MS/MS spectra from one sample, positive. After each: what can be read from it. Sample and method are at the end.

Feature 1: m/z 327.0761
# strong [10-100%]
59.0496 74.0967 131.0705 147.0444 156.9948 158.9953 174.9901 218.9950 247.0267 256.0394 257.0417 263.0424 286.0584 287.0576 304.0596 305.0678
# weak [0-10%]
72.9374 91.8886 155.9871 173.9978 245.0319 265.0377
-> Fragments with one fitting formula: 131.0705 C6H11O3+, 74.0967 C4H12N+, 59.0496 C3H7O+. RT 3.0 min.

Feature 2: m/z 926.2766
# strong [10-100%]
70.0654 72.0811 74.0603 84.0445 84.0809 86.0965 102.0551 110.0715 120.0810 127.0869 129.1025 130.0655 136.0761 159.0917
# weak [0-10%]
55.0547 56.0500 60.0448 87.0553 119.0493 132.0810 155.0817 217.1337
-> Fragments with one fitting formula: 159.0917 C10H11N2+, 155.0817 C7H11N2O2+, 136.0761 C8H10NO+, 130.0655 C9H8N+, 129.1025 C6H13N2O+, 127.0869 C6H11N2O+, 120.0810 C8H10N+, 110.0715 C5H8N3+, 102.0551 C4H8NO2+, 86.0965 C5H12N+, 84.0809 C5H10N+, 84.0445 C4H6NO+, 74.0603 C3H8NO+, 72.0811 C4H10N+, 70.0654 C4H8N+, 60.0448 C2H6NO+, 56.0500 C3H6N+, 55.0547 C4H7+. RT 3.7 min.

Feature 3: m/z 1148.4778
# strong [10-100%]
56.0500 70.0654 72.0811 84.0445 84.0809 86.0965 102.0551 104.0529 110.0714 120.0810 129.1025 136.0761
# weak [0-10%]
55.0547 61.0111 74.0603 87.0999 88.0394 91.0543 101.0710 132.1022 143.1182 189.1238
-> Fragments with one fitting formula: 136.0761 C8H10NO+, 132.1022 C6H14NO2+, 129.1025 C6H13N2O+, 120.0810 C8H10N+, 110.0714 C5H8N3+, 102.0551 C4H8NO2+, 101.0710 C4H9N2O+, 91.0543 C7H7+, 86.0965 C5H12N+, 84.0809 C5H10N+, 84.0445 C4H6NO+, 72.0811 C4H10N+, 70.0654 C4H8N+, 56.0500 C3H6N+, 55.0547 C4H7+. RT 3.7 min.

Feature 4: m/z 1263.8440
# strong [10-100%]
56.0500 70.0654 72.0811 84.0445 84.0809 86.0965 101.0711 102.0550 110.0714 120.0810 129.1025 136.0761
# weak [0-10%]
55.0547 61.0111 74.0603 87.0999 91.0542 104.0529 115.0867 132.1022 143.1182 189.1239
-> Fragments with one fitting formula: 143.1182 C7H15N2O+, 136.0761 C8H10NO+, 132.1022 C6H14NO2+, 129.1025 C6H13N2O+, 120.0810 C8H10N+, 115.0867 C5H11N2O+, 110.0714 C5H8N3+, 102.0550 C4H8NO2+, 101.0711 C4H9N2O+, 91.0542 C7H7+, 86.0965 C5H12N+, 84.0809 C5H10N+, 84.0445 C4H6NO+, 74.0603 C3H8NO+, 72.0811 C4H10N+, 70.0654 C4H8N+, 56.0500 C3H6N+, 55.0547 C4H7+. RT 3.7 min.

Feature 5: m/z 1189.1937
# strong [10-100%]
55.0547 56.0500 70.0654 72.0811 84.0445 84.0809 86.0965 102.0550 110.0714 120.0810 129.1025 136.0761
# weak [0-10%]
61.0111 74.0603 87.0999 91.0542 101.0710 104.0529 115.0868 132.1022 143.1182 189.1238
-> Fragments with one fitting formula: 136.0761 C8H10NO+, 132.1022 C6H14NO2+, 129.1025 C6H13N2O+, 120.0810 C8H10N+, 110.0714 C5H8N3+, 102.0550 C4H8NO2+, 101.0710 C4H9N2O+, 91.0542 C7H7+, 86.0965 C5H12N+, 84.0809 C5H10N+, 84.0445 C4H6NO+, 74.0603 C3H8NO+, 72.0811 C4H10N+, 70.0654 C4H8N+, 56.0500 C3H6N+, 55.0547 C4H7+. RT 3.7 min.

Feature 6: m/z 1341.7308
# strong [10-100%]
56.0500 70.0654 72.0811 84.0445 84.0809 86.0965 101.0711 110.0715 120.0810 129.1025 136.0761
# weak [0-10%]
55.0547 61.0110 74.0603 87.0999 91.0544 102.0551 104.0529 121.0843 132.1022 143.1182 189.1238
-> Fragments with one fitting formula: 143.1182 C7H15N2O+, 136.0761 C8H10NO+, 132.1022 C6H14NO2+, 129.1025 C6H13N2O+, 120.0810 C8H10N+, 110.0715 C5H8N3+, 102.0551 C4H8NO2+, 101.0711 C4H9N2O+, 91.0544 C7H7+, 86.0965 C5H12N+, 84.0809 C5H10N+, 84.0445 C4H6NO+, 74.0603 C3H8NO+, 72.0811 C4H10N+, 70.0654 C4H8N+, 56.0500 C3H6N+, 55.0547 C4H7+. RT 3.8 min.

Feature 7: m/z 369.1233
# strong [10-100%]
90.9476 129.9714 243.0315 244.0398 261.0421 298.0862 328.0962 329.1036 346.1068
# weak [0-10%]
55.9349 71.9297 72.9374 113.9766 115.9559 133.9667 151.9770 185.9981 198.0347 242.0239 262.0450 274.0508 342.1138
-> Tentative formulas, best first: C15H21N4O5S+ 0.11. RT 3.9 min.

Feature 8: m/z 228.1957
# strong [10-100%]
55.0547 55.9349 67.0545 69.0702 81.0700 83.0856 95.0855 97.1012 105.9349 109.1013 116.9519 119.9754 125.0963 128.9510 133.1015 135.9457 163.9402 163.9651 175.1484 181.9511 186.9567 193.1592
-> Composition C13H26NO2+; not identified further. RT 4.0 min.
Peak assignments: 55.0547: C4H7+; 67.0545: C5H7+; 69.0702: C5H9+; 81.0700: C6H9+; 83.0856: C6H11+; 95.0855: C7H11+; 97.1012: C7H13+; 109.1013: C8H13+; 125.0963: C8H13O+; 133.1015: C10H13+; 175.1484: C13H19+; 193.1592: C13H21O+

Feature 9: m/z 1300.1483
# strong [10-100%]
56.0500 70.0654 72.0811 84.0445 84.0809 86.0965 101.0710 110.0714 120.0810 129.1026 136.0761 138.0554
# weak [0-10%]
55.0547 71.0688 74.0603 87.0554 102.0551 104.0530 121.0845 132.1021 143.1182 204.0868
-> Fragments with one fitting formula: 143.1182 C7H15N2O+, 138.0554 C7H8NO2+, 136.0761 C8H10NO+, 132.1021 C6H14NO2+, 129.1026 C6H13N2O+, 120.0810 C8H10N+, 110.0714 C5H8N3+, 102.0551 C4H8NO2+, 101.0710 C4H9N2O+, 87.0554 C3H7N2O+, 86.0965 C5H12N+, 84.0809 C5H10N+, 84.0445 C4H6NO+, 74.0603 C3H8NO+, 72.0811 C4H10N+, 70.0654 C4H8N+, 56.0500 C3H6N+, 55.0547 C4H7+. RT 4.1 min.

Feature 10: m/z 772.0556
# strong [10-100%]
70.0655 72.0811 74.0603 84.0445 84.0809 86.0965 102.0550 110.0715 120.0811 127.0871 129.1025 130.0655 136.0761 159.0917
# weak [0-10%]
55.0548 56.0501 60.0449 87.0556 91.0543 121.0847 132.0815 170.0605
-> Fragments with one fitting formula: 159.0917 C10H11N2+, 136.0761 C8H10NO+, 130.0655 C9H8N+, 129.1025 C6H13N2O+, 127.0871 C6H11N2O+, 120.0811 C8H10N+, 110.0715 C5H8N3+, 102.0550 C4H8NO2+, 86.0965 C5H12N+, 84.0809 C5H10N+, 84.0445 C4H6NO+, 74.0603 C3H8NO+, 72.0811 C4H10N+, 70.0655 C4H8N+, 60.0449 C2H6NO+. RT 4.1 min.

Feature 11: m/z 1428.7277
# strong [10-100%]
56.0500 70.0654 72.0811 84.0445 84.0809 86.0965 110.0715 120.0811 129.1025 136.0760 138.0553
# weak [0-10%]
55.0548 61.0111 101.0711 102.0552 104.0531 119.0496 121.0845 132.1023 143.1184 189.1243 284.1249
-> Fragments with one fitting formula: 143.1184 C7H15N2O+, 138.0553 C7H8NO2+, 136.0760 C8H10NO+, 132.1023 C6H14NO2+, 129.1025 C6H13N2O+, 120.0811 C8H10N+, 110.0715 C5H8N3+, 102.0552 C4H8NO2+, 101.0711 C4H9N2O+, 86.0965 C5H12N+, 84.0809 C5H10N+, 84.0445 C4H6NO+, 72.0811 C4H10N+, 70.0654 C4H8N+, 56.0500 C3H6N+. RT 4.2 min.

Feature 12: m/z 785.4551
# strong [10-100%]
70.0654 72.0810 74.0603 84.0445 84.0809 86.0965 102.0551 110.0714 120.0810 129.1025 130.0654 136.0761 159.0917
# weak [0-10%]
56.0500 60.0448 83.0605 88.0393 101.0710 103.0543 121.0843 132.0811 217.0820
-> Fragments with one fitting formula: 159.0917 C10H11N2+, 136.0761 C8H10NO+, 132.0811 C9H10N+, 130.0654 C9H8N+, 129.1025 C6H13N2O+, 120.0810 C8H10N+, 110.0714 C5H8N3+, 102.0551 C4H8NO2+, 101.0710 C4H9N2O+, 88.0393 C3H6NO2+, 86.0965 C5H12N+, 84.0809 C5H10N+, 84.0445 C4H6NO+, 74.0603 C3H8NO+, 72.0810 C4H10N+, 70.0654 C4H8N+, 60.0448 C2H6NO+, 56.0500 C3H6N+. RT 4.2 min.

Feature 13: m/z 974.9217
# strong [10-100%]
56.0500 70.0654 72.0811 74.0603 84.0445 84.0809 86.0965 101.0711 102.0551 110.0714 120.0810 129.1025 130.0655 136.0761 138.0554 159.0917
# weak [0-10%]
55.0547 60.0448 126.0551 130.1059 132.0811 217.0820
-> Fragments with one fitting formula: 159.0917 C10H11N2+, 138.0554 C7H8NO2+, 136.0761 C8H10NO+, 132.0811 C9H10N+, 130.0655 C9H8N+, 129.1025 C6H13N2O+, 126.0551 C6H8NO2+, 120.0810 C8H10N+, 110.0714 C5H8N3+, 102.0551 C4H8NO2+, 101.0711 C4H9N2O+, 86.0965 C5H12N+, 84.0809 C5H10N+, 84.0445 C4H6NO+, 74.0603 C3H8NO+, 72.0811 C4H10N+, 70.0654 C4H8N+, 60.0448 C2H6NO+, 56.0500 C3H6N+, 55.0547 C4H7+. RT 4.2 min.

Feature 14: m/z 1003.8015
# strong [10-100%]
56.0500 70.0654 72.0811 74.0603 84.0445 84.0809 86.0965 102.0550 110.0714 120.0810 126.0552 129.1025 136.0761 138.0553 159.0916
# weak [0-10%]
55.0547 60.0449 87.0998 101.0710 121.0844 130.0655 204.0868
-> Fragments with one fitting formula: 159.0916 C10H11N2+, 138.0553 C7H8NO2+, 136.0761 C8H10NO+, 130.0655 C9H8N+, 129.1025 C6H13N2O+, 126.0552 C6H8NO2+, 120.0810 C8H10N+, 110.0714 C5H8N3+, 102.0550 C4H8NO2+, 101.0710 C4H9N2O+, 86.0965 C5H12N+, 84.0809 C5H10N+, 84.0445 C4H6NO+, 74.0603 C3H8NO+, 72.0811 C4H10N+, 70.0654 C4H8N+, 60.0449 C2H6NO+, 56.0500 C3H6N+, 55.0547 C4H7+. RT 4.3 min.

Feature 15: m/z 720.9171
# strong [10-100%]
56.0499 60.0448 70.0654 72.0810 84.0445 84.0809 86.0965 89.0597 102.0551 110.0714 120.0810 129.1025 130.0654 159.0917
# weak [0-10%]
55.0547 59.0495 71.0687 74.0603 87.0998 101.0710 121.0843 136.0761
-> Fragments with one fitting formula: 159.0917 C10H11N2+, 136.0761 C8H10NO+, 130.0654 C9H8N+, 129.1025 C6H13N2O+, 120.0810 C8H10N+, 110.0714 C5H8N3+, 102.0551 C4H8NO2+, 101.0710 C4H9N2O+, 89.0597 C4H9O2+, 86.0965 C5H12N+, 84.0809 C5H10N+, 84.0445 C4H6NO+, 74.0603 C3H8NO+, 72.0810 C4H10N+, 70.0654 C4H8N+, 60.0448 C2H6NO+, 59.0495 C3H7O+, 56.0499 C3H6N+, 55.0547 C4H7+. RT 4.3 min.

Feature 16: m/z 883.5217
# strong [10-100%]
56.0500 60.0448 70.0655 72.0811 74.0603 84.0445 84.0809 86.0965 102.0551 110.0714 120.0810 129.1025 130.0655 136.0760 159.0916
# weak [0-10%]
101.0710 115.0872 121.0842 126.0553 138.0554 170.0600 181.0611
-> Fragments with one fitting formula: 159.0916 C10H11N2+, 138.0554 C7H8NO2+, 136.0760 C8H10NO+, 130.0655 C9H8N+, 129.1025 C6H13N2O+, 126.0553 C6H8NO2+, 120.0810 C8H10N+, 110.0714 C5H8N3+, 102.0551 C4H8NO2+, 101.0710 C4H9N2O+, 86.0965 C5H12N+, 84.0809 C5H10N+, 84.0445 C4H6NO+, 74.0603 C3H8NO+, 72.0811 C4H10N+, 70.0655 C4H8N+, 60.0448 C2H6NO+, 56.0500 C3H6N+. RT 4.5 min.

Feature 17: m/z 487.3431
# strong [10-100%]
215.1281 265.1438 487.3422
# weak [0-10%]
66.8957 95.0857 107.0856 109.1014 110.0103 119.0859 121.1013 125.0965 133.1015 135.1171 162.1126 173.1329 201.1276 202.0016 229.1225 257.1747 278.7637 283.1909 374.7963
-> C30H47O5+; most likely C30H46O5 as [M+H]+. No structure assigned. Likely class: Prenol lipids. A better scan would help confirm this. RT 4.6 min.
Peak assignments: 95.0857: C7H11+; 107.0856: C8H11+; 109.1014: C8H13+; 119.0859: C9H11+; 121.1013: C9H13+; 125.0965: C8H13O+; 133.1015: C10H13+; 135.1171: C10H15+; 173.1329: C13H17+; 201.1276: C14H17O+; 215.1281: C11H19O4+; 229.1225: C15H17O2+; 257.1747: C14H25O4+; 265.1438: C15H21O4+; 283.1909: C16H27O4+; 487.3422: C30H47O5+ precursor
Candidates for C30H46O5 [M+H]+, with the chance of each: 4% CC1(C(=O)O)CCC2(C)CCC3(C)C(=CC(=O)C4C5(C)CC(O)C(O)C(C)(C)C5CCC43C)C2C1; 4% 24-Hydroxyglycyrrhetic acid, CC1(C(=O)O)CCC2(C)CCC3(C)C(=CC(=O)C4C5(C)CCC(O)C(C)(CO)C5CCC43C)C2C1; 3% CC1(C)CCC2(C(=O)O)C(O)CC3(C)C(C(=O)C=C4C5(C)CCC(O)C(C)(C)C5CCC43C)C2C1; 89% not listed

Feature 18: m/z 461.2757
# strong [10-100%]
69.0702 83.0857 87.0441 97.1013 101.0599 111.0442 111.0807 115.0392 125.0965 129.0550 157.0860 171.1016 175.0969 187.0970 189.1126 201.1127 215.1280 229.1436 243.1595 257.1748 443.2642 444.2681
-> Ion formula probably C23H41O9+. This ion alone may not settle the call. RT 4.6 min.
Peak assignments: 69.0702: C5H9+; 83.0857: C6H11+; 87.0441: C4H7O2+; 97.1013: C7H13+; 101.0599: C5H9O2+; 111.0442: C6H7O2+; 111.0807: C7H11O+; 115.0392: C5H7O3+; 125.0965: C8H13O+; 129.0550: C6H9O3+; 157.0860: C8H13O3+; 171.1016: C9H15O3+; 175.0969: C8H15O4+; 187.0970: C9H15O4+; 189.1126: C9H17O4+; 201.1127: C10H17O4+; 215.1280: C11H19O4+; 229.1436: C12H21O4+; 243.1595: C13H23O4+; 257.1748: C14H25O4+; 443.2642: C23H39O8+

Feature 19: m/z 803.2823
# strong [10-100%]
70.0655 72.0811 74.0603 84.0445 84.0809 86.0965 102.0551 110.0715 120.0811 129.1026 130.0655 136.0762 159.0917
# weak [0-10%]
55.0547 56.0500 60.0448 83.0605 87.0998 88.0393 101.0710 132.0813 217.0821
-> Fragments with one fitting formula: 159.0917 C10H11N2+, 136.0762 C8H10NO+, 132.0813 C9H10N+, 130.0655 C9H8N+, 129.1026 C6H13N2O+, 120.0811 C8H10N+, 110.0715 C5H8N3+, 102.0551 C4H8NO2+, 101.0710 C4H9N2O+, 86.0965 C5H12N+, 84.0809 C5H10N+, 84.0445 C4H6NO+, 74.0603 C3H8NO+, 72.0811 C4H10N+, 70.0655 C4H8N+, 60.0448 C2H6NO+, 56.0500 C3H6N+. RT 4.6 min.

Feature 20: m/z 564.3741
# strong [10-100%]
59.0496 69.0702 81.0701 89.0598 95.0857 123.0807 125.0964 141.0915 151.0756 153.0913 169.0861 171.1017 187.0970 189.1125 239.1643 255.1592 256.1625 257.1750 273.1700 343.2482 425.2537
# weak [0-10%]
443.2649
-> C28H54NO10+; most likely C28H50O10 as [M+NH4]+. No structure assigned. RT 4.8 min.
Peak assignments: 59.0496: C3H7O+; 69.0702: C5H9+; 81.0701: C6H9+; 89.0598: C4H9O2+; 95.0857: C7H11+; 123.0807: C8H11O+; 125.0964: C8H13O+; 141.0915: C8H13O2+; 151.0756: C9H11O2+; 153.0913: C9H13O2+; 169.0861: C9H13O3+; 171.1017: C9H15O3+; 187.0970: C9H15O4+; 189.1125: C9H17O4+; 239.1643: C14H23O3+; 255.1592: C14H23O4+; 257.1750: C14H25O4+; 273.1700: C14H25O5+; 343.2482: C19H35O5+

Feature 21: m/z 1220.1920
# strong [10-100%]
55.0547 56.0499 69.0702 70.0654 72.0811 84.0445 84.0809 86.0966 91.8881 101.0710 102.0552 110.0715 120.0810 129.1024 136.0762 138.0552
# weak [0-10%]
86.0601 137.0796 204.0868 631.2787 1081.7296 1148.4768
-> Fragments with one fitting formula: 138.0552 C7H8NO2+, 136.0762 C8H10NO+, 129.1024 C6H13N2O+, 120.0810 C8H10N+, 110.0715 C5H8N3+, 102.0552 C4H8NO2+, 101.0710 C4H9N2O+, 86.0966 C5H12N+, 86.0601 C4H8NO+, 84.0809 C5H10N+, 84.0445 C4H6NO+, 72.0811 C4H10N+, 70.0654 C4H8N+, 69.0702 C5H9+, 56.0499 C3H6N+, 55.0547 C4H7+. RT 4.9 min.

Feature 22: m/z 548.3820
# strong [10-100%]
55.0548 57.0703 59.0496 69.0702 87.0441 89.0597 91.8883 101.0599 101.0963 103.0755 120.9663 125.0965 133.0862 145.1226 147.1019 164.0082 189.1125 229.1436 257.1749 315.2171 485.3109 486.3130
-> Fragments with one fitting formula: 147.1019 C7H15O3+, 145.1226 C8H17O2+, 133.0862 C6H13O3+, 125.0965 C8H13O+, 103.0755 C5H11O2+, 101.0963 C6H13O+, 101.0599 C5H9O2+, 89.0597 C4H9O2+, 87.0441 C4H7O2+, 69.0702 C5H9+, 59.0496 C3H7O+, 57.0703 C4H9+, 55.0548 C4H7+. RT 5.1 min.

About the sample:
Organism or sample type: Homo sapiens
MS platform: Q Exactive
Study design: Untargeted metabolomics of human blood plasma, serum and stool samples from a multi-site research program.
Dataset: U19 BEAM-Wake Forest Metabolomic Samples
